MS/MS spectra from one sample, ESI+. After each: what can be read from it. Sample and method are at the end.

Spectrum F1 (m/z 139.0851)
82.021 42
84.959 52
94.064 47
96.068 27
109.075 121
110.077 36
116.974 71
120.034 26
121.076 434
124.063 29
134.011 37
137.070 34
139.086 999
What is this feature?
Ion C7H11N2O+, likely [M+H]+ of C7H10N2O; structure open. It comes off at 4.9 min.
Fragment ions: 94.064 C6H8N+; 109.075 C6H9N2+; 121.076 C7H9N2+; 139.086 precursor
Candidates for C7H10N2O [M+H]+, with the chance of each: 22% 2-(3-methylpyrazin-2-yl)ethanol, Cc1nccnc1CCO; 21% 2-(6-methylpyrazin-2-yl)ethanol, Cc1cncc(CCO)n1; 5% 2-(5-methylpyrazin-2-yl)ethanol, Cc1cnc(CCO)cn1; 3% 3-(2-methyl-1H-imidazol-5-yl)prop-2-en-1-ol, Cc1ncc(C=CCO)[nH]1; 49% none of these

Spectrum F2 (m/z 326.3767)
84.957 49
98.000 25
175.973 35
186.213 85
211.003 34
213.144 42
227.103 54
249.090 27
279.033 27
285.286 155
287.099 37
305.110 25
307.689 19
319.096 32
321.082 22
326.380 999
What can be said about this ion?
Tentative composition C22H48N+. A better scan would help confirm this. It comes off at 5.2 min.

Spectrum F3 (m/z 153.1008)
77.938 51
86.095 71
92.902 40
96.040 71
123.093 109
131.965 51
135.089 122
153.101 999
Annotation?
Composition C8H13N2O+; not identified further. A better scan would help confirm this. It comes off at 5.4 min.

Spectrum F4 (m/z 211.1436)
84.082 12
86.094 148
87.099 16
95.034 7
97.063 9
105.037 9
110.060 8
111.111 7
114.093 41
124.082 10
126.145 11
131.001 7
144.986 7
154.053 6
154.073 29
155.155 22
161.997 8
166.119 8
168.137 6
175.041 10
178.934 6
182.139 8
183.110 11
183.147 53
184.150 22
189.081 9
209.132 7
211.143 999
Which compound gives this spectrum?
Tentative composition C11H19N2O2+. It comes off at 5.5 min.

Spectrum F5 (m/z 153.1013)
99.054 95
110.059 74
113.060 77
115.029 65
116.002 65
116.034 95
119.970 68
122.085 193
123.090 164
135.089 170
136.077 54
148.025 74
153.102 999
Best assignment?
Tentative composition C8H13N2O+. A better scan would help confirm this. It comes off at 5.4 min.

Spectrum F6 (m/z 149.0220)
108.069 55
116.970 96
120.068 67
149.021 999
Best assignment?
Tentative composition C8H5O3+. Possibly formed in the source. It comes off at 5.0 min.

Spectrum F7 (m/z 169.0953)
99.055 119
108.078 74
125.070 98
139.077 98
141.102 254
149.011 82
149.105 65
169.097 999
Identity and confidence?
Ion C8H13N2O2+, likely [M+H]+ of C8H12N2O2; structure open. A better scan would help confirm this. It comes off at 4.9 min.
Fragment ions: 99.055 C4H7N2O+; 125.070 C6H9N2O+; 141.102 C7H13N2O+; 169.097 precursor
Candidates for C8H12N2O2 [M+H]+, with the chance of each: 22% Cyclo(-Ala-Pro), CC1N=C(O)C2CCCN2C1=O; 6% 3-methyl-1-prop-2-enoylpiperazin-2-one, C=CC(=O)N1CCNC(C)C1=O; 3% CCN1C(=O)CN2C(=O)CCC12; 69% none of these

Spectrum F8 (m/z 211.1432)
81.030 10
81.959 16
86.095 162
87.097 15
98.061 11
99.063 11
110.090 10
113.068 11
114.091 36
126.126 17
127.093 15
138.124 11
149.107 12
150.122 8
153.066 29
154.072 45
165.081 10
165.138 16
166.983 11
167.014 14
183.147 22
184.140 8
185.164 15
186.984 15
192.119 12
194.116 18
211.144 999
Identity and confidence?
Tentative composition C11H19N2O2+. Class: Carboxylic acids and derivatives. It comes off at 5.0 min.
Fragment ions: 86.095 C5H12N+; 98.061 C5H8NO+; 114.091 C6H12NO+; 126.126 C8H16N+; 149.107 C9H13N2+; 153.066 C7H9N2O2+; 165.138 C10H17N2+; 183.147 C10H19N2O+; 194.116 C11H16NO2+; 211.144 precursor
Candidates for C11H18N2O2 [M+H]+, with the chance of each: 34% Cyclo(proline-leucine), CC(C)CC1NC(=O)C2CCCN2C1=O; 7% CCCCC1NC(=O)C2CCCN2C1=O; 59% none of these

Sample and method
Acquired on: maXis 4G
Run details: run type: blank
Study: AMG Bloom Attack
Tags: bacteria, cultures, bloom
